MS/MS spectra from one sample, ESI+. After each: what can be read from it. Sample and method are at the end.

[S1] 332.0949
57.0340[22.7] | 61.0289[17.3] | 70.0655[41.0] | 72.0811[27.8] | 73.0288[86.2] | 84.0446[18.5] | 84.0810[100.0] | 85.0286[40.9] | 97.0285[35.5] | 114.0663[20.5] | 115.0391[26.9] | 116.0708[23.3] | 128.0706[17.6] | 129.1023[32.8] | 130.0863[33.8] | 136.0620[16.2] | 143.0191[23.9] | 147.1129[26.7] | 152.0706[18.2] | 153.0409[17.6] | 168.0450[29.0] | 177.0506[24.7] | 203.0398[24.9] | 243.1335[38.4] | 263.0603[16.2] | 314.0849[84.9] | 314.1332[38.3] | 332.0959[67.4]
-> Main product ions: 84.0810 C5H10N+, 73.0288 C3H5O2+. [M+Na]+ of C11H19NO9; probably N-acetylneuraminate, CC(=O)NC1C(O)CC(O)(C(=O)O)OC1C(O)C(O)CO or a near isomer. (p = 0.78). Retention time: 0.3 min.
Chance of each structure for C11H19NO9 [M+Na]+: N-acetylneuraminate, CC(=O)NC1C(O)CC(O)(C(=O)O)OC1C(O)C(O)CO, p=30%; Aceneuramic acid, CC(=O)NC(C(O)CC(=O)C(=O)O)C(O)C(O)C(O)CO, p=9%; CC(=O)NC1C(O)CC(O)(C(=O)O)OC(C(O)CO)C1O, p=8%; CN(C=O)C1C(O)CC(O)(C(=O)O)OC1C(O)C(O)CO, p=6%; CC(=O)NC1C(O)CC(O)(C(=O)O)OC(CO)C(O)C1O, p=5%; none of these, p=42%

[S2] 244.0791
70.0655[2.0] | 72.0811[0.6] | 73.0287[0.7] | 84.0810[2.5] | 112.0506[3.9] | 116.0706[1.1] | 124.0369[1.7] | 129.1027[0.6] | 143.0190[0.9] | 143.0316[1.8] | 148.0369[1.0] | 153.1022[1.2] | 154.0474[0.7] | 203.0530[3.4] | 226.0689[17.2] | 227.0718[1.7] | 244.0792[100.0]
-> Fragments: 226.0689 C8H13NNaO5+, 203.0530 C6H12NaO6+, 143.0316 C4H8NaO4+, 124.0369 C4H7NNaO2+, 84.0810 C5H10N+, 70.0655 C4H8N+. Tentatively N-acetylglucosamine, CC(=O)NC1C(O)OC(CO)C(O)C1O or a related isomer (C8H15NO6, [M+Na]+). Class: Organooxygen compounds. (p = 0.55). Retention time: 0.3 min.
Chance of each structure for C8H15NO6 [M+Na]+: N-acetylglucosamine, CC(=O)NC1C(O)OC(CO)C(O)C1O, p=36%; N-Acetyl-D-Mannosamine, CC(=O)NC(C=O)C(O)C(O)C(O)CO, p=12%; none of these, p=52%

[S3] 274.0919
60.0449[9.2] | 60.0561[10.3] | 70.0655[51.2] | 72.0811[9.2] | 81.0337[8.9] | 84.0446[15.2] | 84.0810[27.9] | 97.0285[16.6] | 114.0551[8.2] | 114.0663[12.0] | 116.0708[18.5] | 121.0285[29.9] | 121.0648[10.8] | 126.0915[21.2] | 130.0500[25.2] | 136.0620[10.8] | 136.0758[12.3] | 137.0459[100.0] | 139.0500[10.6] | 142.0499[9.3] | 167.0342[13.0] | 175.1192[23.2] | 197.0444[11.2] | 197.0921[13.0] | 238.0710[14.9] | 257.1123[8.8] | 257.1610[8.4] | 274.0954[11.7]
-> Composition C11H16NO7+; not identified further. This scan alone may not settle the call. (p = 0.98). Retention time: 0.4 min.

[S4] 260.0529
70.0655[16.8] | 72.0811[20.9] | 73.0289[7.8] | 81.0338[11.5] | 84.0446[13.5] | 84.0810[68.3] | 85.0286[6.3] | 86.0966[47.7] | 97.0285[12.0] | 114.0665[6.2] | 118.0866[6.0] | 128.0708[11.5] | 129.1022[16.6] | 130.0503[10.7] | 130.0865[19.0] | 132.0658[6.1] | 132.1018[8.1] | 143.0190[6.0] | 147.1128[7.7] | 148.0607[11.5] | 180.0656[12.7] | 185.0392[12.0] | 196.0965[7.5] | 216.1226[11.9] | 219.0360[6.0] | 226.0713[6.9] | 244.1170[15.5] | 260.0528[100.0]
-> Tentative composition C6H15NO8P+. The call may need more than this one scan. (p = 0.57). Retention time: 0.3 min.
Chance of each structure for C6H14NO8P [M+H]+: glycero-3-phosphoserine, NC(COP(=O)(O)OCC(O)CO)C(=O)O, p=39%; none of these, p=61%

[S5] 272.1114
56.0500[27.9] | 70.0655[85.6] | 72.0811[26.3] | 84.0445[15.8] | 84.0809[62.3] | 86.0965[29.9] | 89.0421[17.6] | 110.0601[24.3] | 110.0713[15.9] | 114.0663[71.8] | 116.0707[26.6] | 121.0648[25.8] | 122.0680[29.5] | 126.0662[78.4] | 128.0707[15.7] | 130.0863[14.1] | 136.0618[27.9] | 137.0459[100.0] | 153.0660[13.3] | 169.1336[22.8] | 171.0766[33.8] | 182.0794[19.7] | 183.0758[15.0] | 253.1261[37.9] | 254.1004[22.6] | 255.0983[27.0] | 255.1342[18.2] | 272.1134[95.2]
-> Mass differences fit H2O to 254.1004, C6H10O5 to 110.0601. Fragments with one fitting formula: 116.0707 C5H10NO2+, 86.0965 C5H12N+, 84.0809 C5H10N+, 70.0655 C4H8N+, 56.0500 C3H6N+. Commonly read as 86.0965 (leucine or isoleucine immonium), 84.0809 (lysine or pipecolate immonium), 70.0655 (proline immonium), though other structures fit. Retention time: 0.4 min.

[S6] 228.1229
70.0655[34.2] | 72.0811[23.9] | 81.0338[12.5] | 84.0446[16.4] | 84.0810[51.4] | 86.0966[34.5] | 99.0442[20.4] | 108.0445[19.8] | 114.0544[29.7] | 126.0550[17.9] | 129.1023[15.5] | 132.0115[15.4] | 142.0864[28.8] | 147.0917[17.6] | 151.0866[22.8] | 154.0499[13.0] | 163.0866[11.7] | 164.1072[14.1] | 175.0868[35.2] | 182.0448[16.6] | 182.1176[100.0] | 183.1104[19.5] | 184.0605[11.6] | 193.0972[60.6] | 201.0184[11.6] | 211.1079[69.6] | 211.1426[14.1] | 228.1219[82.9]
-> Peaks explained: 182.1176 C10H16NO2+, 86.0966 C5H12N+, 84.0810 C5H10N+, 70.0655 C4H8N+. C11H18NO4+; most likely C11H17NO4 as [M+H]+. No structure assigned. (p = 0.74). Retention time: 0.4 min.

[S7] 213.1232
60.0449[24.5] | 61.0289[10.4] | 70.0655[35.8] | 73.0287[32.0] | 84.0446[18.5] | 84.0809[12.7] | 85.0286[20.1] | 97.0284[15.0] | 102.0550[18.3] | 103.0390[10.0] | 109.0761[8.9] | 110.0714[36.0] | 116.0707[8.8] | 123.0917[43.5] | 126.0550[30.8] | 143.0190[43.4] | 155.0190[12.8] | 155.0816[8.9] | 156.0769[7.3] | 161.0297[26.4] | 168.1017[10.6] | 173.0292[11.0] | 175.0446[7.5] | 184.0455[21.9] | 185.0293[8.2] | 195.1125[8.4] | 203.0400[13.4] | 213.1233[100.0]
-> Assigned ions: 123.0917 C7H11N2+, 70.0655 C4H8N+. Tentative composition C10H17N2O3+. (p = 0.51). Retention time: 0.3 min.
Chance of each structure for C10H16N2O3 [M+H]+: Pro-Pro, O=C(O)C1CCCN1C(=O)C1CCCN1, p=34%; none of these, p=66%

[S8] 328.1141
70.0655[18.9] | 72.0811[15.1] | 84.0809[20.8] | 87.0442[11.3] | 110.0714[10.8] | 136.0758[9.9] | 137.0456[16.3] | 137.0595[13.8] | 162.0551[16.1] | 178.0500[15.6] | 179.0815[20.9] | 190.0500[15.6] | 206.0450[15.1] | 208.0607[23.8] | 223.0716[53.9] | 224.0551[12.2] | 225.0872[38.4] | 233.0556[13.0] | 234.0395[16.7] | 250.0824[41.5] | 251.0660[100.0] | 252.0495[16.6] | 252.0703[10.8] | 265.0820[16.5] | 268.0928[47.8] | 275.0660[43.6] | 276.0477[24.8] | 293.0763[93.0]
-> Likely metal adduct ion. (p = 0.56). Retention time: 0.4 min.

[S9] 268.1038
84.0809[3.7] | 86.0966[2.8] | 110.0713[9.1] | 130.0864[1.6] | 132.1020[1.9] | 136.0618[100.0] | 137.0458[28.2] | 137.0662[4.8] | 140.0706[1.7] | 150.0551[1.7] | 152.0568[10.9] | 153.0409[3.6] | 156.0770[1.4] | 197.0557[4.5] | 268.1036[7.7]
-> Fragments: 197.0557 C8H9N2O4+, 152.0568 C5H6N5O+, 137.0458 C5H5N4O+, 136.0618 C5H6N5+, 110.0713 C5H8N3+. [M+H]+ of C10H13N5O4, probably Adenosine, Nc1ncnc2c1ncn2C1OC(CO)C(O)C1O. (p = 0.78). Retention time: 0.4 min.
Chance of each structure for C10H13N5O4 [M+H]+: Adenosine, Nc1ncnc2c1ncn2C1OC(CO)C(O)C1O, p=78%; none of these, p=22%

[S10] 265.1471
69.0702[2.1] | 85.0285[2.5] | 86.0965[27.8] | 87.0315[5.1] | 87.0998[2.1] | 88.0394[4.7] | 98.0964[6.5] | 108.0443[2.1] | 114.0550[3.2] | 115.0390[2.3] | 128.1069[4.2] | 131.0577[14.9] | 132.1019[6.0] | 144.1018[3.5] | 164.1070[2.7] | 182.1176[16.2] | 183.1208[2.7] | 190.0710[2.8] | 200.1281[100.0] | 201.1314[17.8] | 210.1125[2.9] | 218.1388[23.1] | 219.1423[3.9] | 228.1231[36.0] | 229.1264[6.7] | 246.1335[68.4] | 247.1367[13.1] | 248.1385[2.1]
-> C11H22NO6+; most likely C11H21NO6 as [M+H]+. No structure assigned. Class: Carboxylic acids and derivatives. What was isolated is the M+1 isotope of that ion. (p = 0.85). Retention time: 0.4 min.

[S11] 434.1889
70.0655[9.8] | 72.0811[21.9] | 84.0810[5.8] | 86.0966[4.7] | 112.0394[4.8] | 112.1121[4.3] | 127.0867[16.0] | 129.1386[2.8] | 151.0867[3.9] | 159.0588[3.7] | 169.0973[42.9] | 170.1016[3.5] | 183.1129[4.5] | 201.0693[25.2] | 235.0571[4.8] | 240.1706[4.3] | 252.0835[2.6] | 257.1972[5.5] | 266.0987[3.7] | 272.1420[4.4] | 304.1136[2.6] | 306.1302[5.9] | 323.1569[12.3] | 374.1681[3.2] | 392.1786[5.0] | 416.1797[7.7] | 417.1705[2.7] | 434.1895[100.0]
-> Main product ions: 323.1569 C12H27N4O2S2+, 169.0973 C8H13N2O2+, 127.0867 C6H11N2O+, 72.0811 C4H10N+. C17H32N5O4S2+; most likely C17H31N5O4S2 as [M+H]+. No structure assigned. Class: Carboxylic acids and derivatives. (p = 0.87). Retention time: 0.4 min.

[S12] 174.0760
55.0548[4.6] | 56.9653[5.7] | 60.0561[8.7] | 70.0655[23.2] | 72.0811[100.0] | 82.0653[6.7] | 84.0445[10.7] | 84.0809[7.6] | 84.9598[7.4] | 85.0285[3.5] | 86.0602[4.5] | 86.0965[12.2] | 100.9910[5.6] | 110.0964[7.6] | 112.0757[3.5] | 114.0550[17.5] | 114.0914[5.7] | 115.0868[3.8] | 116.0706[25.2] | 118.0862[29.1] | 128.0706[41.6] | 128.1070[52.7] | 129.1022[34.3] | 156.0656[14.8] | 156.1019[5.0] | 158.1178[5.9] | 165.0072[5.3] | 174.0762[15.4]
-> Fragment formulas: 128.0706 C6H10NO2+, 118.0862 C5H12NO2+, 116.0706 C5H10NO2+, 72.0811 C4H10N+. C7H12NO4+; most likely C7H11NO4 as [M+H]+. No structure assigned. (p = 0.79). Retention time: 0.4 min.

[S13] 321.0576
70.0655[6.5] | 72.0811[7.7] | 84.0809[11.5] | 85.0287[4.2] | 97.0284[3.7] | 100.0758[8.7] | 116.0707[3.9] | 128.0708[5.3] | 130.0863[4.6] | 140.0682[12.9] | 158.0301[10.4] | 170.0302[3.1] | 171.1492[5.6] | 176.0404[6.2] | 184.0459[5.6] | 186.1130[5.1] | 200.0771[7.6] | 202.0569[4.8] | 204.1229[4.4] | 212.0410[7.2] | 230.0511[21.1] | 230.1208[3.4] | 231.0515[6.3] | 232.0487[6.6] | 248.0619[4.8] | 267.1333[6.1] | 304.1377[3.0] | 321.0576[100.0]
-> Fragments with one fitting formula: 116.0707 C5H10NO2+, 85.0287 C4H5O2+, 84.0809 C5H10N+, 72.0811 C4H10N+, 70.0655 C4H8N+. Commonly read as 84.0809 (lysine or pipecolate immonium), 70.0655 (proline immonium), though other structures fit. Retention time: 0.3 min.

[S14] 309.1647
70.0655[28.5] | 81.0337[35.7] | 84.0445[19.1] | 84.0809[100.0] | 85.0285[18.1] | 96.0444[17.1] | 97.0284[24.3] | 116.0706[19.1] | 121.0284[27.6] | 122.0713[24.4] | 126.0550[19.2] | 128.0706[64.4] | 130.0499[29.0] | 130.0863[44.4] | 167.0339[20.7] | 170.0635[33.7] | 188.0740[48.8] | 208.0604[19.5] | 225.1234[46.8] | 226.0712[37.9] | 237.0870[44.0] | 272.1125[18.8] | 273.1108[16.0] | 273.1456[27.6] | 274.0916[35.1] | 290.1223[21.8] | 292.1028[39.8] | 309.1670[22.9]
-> Tentatively fructosyl-lysine, NC(CCCCNCC(=O)C(O)C(O)C(O)CO)C(=O)O (C12H24N2O7, [M+H]+). This scan alone may not settle the call. (p = 0.51). Retention time: 0.3 min.
Chance of each structure for C12H24N2O7 [M+H]+: fructosyl-lysine, NC(CCCCNCC(=O)C(O)C(O)C(O)CO)C(=O)O, p=51%; NC(CCCCNCC1(O)OCC(O)C(O)C1O)C(=O)O, p=4%; e-Fructoselysine, NC(CCCCNCC1(O)OC(CO)C(O)C1O)C(=O)O, p=4%; none of these, p=41%

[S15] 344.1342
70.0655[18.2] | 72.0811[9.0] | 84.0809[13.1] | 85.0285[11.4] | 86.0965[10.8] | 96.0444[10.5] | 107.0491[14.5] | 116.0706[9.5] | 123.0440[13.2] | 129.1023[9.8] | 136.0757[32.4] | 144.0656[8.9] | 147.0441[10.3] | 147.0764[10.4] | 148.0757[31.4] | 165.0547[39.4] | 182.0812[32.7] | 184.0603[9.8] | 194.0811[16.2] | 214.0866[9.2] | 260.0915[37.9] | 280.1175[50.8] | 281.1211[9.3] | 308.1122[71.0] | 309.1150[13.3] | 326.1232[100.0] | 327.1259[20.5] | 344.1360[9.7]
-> [M+H]+ of C15H21NO8; probably N-Fructosyl tyrosine, O=C(O)C(Cc1ccc(O)cc1)NCC1(O)OC(CO)C(O)C1O or a near isomer. Class: Carboxylic acids and derivatives. (p = 0.88). Retention time: 0.4 min.
Chance of each structure for C15H21NO8 [M+H]+: N-Fructosyl tyrosine, O=C(O)C(Cc1ccc(O)cc1)NCC1(O)OC(CO)C(O)C1O, p=27%; N-(1-deoxy-fructopyranos-1-yl)-tyrosine betaine, O=C(O)C(Cc1ccc(O)cc1)NCC1(O)OCC(O)C(O)C1O, p=15%; O=C(O)C(Cc1ccc(O)cc1)NCC(=O)C(O)C(O)C(O)CO, p=3%; none of these, p=55%

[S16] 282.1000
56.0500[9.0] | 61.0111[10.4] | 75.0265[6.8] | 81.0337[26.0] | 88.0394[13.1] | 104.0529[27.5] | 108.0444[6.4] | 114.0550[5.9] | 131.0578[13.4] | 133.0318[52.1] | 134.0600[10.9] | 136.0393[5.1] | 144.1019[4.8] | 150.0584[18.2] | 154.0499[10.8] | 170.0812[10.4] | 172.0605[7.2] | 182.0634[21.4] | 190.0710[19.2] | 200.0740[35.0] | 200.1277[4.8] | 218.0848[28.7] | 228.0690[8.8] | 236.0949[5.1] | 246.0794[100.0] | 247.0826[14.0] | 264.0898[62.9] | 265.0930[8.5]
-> Fragment formulas: 264.0898 C10H18NO5S+, 246.0794 C10H16NO4S+, 133.0318 C5H9O2S+. C10H20NO6S+; most likely C10H19NO6S as [M+H]+. No structure assigned. (p = 0.86). Retention time: 0.4 min.
Chance of each structure for C10H19NO6S [M+H]+: CSCCC(NCC(=O)C(O)C(O)CO)C(=O)O, p=12%; none of these, p=88%

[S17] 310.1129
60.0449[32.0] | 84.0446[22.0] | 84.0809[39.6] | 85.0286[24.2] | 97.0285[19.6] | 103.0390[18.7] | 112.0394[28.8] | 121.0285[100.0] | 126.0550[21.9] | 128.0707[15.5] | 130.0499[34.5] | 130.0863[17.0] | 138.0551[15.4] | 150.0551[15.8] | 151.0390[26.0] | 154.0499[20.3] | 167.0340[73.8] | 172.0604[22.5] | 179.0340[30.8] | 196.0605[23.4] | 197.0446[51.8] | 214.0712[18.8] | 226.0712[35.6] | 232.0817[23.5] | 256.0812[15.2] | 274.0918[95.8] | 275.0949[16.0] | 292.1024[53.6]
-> Assigned ions: 292.1024 C11H18NO8+, 274.0918 C11H16NO7+, 197.0446 C9H9O5+, 167.0340 C8H7O4+, 121.0285 C7H5O2+, 84.0809 C5H10N+. Tentatively N-acetylneuraminate, CC(=O)NC1C(O)CC(O)(C(=O)O)OC1C(O)C(O)CO (C11H19NO9, [M+H]+). (p = 0.62). Retention time: 0.3 min.
Chance of each structure for C11H19NO9 [M+H]+: N-acetylneuraminate, CC(=O)NC1C(O)CC(O)(C(=O)O)OC1C(O)C(O)CO, p=62%; Aceneuramic acid, CC(=O)NC(C(O)CC(=O)C(=O)O)C(O)C(O)C(O)CO, p=8%; CC(=O)NC(C(O)C(O)CO)C1OC(O)(C(=O)O)CC1O, p=4%; CC(=O)NC1C(O)CC2(OC1C(O)C(O)CO)OC2(O)O, p=3%; none of these, p=23%

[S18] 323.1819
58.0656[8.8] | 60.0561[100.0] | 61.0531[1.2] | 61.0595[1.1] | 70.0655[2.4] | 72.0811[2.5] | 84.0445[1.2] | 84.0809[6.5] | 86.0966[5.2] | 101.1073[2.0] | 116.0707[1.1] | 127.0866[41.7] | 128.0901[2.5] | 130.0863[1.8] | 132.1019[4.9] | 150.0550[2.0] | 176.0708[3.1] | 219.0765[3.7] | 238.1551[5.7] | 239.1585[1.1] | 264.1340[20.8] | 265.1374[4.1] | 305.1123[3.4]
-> Assigned ions: 264.1340 C13H18N3O3+, 127.0866 C6H11N2O+, 58.0656 C3H8N+. Tentative composition C14H23N6O3+. (p = 0.58). Retention time: 0.4 min.

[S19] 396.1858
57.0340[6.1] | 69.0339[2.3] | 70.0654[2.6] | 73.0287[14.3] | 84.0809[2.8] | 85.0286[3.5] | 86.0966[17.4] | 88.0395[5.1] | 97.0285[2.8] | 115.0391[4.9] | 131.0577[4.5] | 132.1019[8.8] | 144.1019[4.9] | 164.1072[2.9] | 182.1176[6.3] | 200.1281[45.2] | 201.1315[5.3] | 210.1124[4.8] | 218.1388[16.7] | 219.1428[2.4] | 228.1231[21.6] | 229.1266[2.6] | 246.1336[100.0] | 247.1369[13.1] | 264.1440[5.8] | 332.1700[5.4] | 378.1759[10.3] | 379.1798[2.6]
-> Main product ions: 246.1336 C11H20NO5+, 228.1231 C11H18NO4+, 200.1281 C10H18NO3+, 86.0966 C5H12N+. C16H30NO10+; most likely C16H29NO10 as [M+H]+. No structure assigned. (p = 0.80). Retention time: 0.4 min.

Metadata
Species: Mus musculus
MS platform: Q Exactive
Study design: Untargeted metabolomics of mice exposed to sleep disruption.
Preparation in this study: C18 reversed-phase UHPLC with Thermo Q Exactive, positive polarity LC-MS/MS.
Strain: C57BL/6N
Treatment: sleep disruption (group not specified)
Method: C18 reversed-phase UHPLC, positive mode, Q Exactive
Project: ONR MouseStudy
Repository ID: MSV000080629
